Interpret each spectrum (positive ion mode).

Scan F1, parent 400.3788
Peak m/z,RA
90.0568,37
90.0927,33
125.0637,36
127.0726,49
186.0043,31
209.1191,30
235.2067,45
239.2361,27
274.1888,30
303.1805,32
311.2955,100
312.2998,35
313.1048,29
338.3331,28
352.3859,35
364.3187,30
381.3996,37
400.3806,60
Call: Best ion formula, uncertain: C24H50NO3+. Some main peaks are unassigned, so the spectrum may be mixed. Retention 7.2 min.

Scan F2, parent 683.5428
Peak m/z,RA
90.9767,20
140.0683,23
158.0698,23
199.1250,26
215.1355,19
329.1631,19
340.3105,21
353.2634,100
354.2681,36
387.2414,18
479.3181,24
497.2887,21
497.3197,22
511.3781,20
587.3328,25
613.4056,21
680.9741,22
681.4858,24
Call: Best ion formula, uncertain: C35H75N2O10+. Another ion of the same compound would help confirm this. Some main peaks are unassigned, so the spectrum may be mixed. Retention 7.5 min.

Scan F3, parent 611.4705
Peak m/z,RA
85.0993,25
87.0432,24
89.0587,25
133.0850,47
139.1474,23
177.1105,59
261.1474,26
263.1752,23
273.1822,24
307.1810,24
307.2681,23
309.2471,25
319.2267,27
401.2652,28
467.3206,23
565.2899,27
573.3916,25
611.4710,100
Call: Best ion formula, uncertain: C32H67O10+. A better scan would help confirm this. Retention 7.5 min.

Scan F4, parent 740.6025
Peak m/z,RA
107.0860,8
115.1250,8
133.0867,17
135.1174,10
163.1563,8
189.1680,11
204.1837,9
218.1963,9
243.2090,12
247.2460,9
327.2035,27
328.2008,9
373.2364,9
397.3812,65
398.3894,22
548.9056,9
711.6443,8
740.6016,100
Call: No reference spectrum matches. No confident formula. Fragments with one fitting formula: 163.1563 C6H19N4O+, 135.1174 C10H15+, 107.0860 C8H11+. Retention 7.9 min.

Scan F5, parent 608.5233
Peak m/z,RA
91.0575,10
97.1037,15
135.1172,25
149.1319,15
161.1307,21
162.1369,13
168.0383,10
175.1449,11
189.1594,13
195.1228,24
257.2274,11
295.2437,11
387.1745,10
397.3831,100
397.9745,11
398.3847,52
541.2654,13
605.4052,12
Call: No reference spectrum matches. No confident formula. Fragments with one fitting formula: 149.1319 C11H17+, 135.1172 C10H15+. Retention 8.4 min.

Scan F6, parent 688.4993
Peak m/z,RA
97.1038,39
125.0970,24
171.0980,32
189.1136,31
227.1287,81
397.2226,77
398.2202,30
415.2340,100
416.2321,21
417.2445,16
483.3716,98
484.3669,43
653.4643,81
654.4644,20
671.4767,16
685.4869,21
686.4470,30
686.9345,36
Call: The ion is C37H70NO10+. Retention 8.5 min.

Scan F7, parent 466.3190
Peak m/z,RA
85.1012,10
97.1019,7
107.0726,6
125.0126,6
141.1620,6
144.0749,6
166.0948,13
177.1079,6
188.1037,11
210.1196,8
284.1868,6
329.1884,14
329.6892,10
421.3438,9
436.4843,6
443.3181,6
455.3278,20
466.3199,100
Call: Best ion formula, uncertain: C26H44NO6+. The call may need more than this one scan. Retention 8.7 min.

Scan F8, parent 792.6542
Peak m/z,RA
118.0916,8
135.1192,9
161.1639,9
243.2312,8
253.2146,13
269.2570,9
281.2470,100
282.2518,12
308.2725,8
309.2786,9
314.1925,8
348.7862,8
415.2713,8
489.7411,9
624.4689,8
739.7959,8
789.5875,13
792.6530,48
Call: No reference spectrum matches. No confident formula. Fragments with one fitting formula: 161.1639 C8H21N2O+. Retention 9.5 min.

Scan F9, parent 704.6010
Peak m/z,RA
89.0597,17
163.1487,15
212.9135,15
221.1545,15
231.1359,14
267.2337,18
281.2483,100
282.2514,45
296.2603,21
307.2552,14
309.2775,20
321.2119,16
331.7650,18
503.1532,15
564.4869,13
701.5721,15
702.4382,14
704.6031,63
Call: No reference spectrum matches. No confident formula. Fragments with one fitting formula: 163.1487 C12H19+, 89.0597 C4H9O2+. Commonly read as 89.0597 (polyethylene glycol unit), though other structures fit. Retention 9.7 min.

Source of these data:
Species named by the depositors: Homo sapiens
Mass spectrometer: maXis
Preparation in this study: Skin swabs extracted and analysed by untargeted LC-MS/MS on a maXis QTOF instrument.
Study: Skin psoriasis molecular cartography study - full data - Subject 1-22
